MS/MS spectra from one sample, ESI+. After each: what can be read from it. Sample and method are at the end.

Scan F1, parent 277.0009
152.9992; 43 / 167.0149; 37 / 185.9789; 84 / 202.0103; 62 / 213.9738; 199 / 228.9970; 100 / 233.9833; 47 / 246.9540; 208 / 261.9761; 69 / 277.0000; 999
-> Reads as iron adduct ion (FeC11H11NO4+). Retention 9.7 min.

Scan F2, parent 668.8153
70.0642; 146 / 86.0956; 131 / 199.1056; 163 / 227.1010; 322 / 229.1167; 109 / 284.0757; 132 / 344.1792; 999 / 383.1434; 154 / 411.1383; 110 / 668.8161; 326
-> Fragments with one fitting formula: 86.0956 C5H12N+, 70.0642 C4H8N+. Retention 10.1 min.

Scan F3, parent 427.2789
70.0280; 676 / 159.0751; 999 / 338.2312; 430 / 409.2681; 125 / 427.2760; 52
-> Losses from the precursor: H2O to 409.2681. Fragments: 338.2312 C19H32NO4+, 159.0751 C6H11N2O3+, 70.0280 C3H4NO+. Likely formula C22H38N2O6 ([M+H]+, ion C22H39N2O6+). Retention 10.6 min.

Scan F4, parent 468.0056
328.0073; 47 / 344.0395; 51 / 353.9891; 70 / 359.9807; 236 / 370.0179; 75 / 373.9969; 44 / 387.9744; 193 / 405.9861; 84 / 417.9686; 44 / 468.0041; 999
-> Likely inorganic or metal-containing ion. A better scan would help confirm this. Retention 9.9 min.

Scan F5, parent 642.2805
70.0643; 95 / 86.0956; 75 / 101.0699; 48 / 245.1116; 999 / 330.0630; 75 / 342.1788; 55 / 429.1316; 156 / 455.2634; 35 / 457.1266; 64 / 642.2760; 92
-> Fragments with one fitting formula: 86.0956 C5H12N+, 70.0643 C4H8N+. Retention 10.7 min.

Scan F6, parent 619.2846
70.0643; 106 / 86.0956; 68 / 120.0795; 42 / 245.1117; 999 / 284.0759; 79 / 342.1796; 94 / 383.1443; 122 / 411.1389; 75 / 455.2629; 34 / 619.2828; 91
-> Fragments with one fitting formula: 86.0956 C5H12N+, 70.0643 C4H8N+. Retention 9.8 min.

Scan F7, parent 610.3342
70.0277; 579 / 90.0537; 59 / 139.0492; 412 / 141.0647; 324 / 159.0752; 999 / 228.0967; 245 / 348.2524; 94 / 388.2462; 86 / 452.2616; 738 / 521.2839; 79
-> Fragments with one fitting formula: 90.0537 C3H8NO2+, 70.0277 C3H4NO+. Retention 10.7 min.

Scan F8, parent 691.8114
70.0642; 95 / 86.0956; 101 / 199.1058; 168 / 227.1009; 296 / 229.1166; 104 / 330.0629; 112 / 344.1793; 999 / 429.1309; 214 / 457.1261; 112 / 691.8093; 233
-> Fragments with one fitting formula: 86.0956 C5H12N+, 70.0642 C4H8N+. Retention 11.0 min.

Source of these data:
Species: Burkholderia cenocepacia
Acquired on: impact II
Extract: solid-phase extraction
Strain: C5424
Time: 24 h
Medium: LB
Treatment: untreated control
Study: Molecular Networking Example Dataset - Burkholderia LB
